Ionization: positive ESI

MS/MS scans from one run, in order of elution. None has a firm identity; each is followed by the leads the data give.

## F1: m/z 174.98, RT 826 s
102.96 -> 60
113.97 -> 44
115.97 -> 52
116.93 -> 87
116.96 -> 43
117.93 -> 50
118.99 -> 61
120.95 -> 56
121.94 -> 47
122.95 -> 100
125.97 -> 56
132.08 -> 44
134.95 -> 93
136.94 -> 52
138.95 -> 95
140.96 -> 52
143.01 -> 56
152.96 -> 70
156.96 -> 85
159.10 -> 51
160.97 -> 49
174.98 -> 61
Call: Reads as inorganic or metal-containing ion.

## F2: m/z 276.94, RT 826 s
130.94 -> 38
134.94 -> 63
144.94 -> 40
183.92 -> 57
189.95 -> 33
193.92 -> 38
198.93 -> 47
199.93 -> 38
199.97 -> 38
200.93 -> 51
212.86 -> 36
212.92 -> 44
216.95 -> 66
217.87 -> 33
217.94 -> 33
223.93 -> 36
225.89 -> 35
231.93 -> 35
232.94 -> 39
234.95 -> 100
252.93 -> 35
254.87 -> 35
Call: Reads as inorganic or metal-containing ion.

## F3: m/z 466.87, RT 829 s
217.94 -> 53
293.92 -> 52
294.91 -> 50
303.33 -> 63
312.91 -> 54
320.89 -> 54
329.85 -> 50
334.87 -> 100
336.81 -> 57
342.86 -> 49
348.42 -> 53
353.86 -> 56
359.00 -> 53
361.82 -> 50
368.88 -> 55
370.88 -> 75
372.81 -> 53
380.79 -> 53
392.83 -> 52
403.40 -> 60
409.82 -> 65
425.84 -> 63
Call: Reads as inorganic or metal-containing ion.

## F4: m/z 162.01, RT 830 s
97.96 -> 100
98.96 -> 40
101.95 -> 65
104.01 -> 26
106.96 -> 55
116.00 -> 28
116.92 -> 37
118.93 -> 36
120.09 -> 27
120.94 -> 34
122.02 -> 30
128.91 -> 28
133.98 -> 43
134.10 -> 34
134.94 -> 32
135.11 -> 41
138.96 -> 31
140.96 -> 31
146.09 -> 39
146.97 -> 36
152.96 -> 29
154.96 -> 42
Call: Reads as inorganic or metal-containing ion.

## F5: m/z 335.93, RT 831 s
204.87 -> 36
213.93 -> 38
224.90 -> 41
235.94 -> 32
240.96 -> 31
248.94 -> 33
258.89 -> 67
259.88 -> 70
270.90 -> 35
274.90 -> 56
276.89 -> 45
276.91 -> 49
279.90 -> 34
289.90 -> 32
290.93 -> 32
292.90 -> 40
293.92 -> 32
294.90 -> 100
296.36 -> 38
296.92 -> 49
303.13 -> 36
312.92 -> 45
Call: Reads as inorganic or metal-containing ion.

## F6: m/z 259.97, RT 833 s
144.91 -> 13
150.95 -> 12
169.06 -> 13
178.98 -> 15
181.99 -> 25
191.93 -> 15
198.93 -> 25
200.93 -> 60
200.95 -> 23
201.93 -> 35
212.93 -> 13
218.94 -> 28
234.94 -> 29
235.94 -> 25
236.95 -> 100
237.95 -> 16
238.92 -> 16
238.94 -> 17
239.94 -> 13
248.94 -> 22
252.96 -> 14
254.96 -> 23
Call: Reads as inorganic or metal-containing ion.

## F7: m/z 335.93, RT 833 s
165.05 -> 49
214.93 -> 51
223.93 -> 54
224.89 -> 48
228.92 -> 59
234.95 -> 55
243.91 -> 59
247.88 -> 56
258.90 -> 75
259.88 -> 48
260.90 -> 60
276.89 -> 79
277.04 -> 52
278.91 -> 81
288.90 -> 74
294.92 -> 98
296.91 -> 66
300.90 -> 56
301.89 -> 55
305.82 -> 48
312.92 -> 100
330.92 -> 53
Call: Reads as inorganic or metal-containing ion.

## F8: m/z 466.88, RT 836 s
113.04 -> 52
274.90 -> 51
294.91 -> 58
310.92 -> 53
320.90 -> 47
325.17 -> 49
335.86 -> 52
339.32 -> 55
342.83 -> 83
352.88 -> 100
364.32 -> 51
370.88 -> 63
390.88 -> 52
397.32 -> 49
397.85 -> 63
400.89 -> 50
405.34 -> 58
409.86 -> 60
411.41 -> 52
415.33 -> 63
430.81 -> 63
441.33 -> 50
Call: Reads as inorganic or metal-containing ion.

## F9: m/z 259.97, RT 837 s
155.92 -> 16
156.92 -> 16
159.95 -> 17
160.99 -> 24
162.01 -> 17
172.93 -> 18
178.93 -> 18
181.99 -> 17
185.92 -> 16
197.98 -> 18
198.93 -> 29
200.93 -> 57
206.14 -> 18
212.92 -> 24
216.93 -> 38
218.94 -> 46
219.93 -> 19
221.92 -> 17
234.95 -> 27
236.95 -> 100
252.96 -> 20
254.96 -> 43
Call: Reads as inorganic or metal-containing ion.

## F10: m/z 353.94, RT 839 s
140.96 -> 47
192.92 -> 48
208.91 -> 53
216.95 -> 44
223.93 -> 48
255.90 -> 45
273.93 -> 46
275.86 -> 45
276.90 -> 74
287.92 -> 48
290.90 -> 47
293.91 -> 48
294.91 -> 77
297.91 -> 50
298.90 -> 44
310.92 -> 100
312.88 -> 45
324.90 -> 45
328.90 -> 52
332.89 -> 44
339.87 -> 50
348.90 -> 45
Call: Reads as inorganic or metal-containing ion.
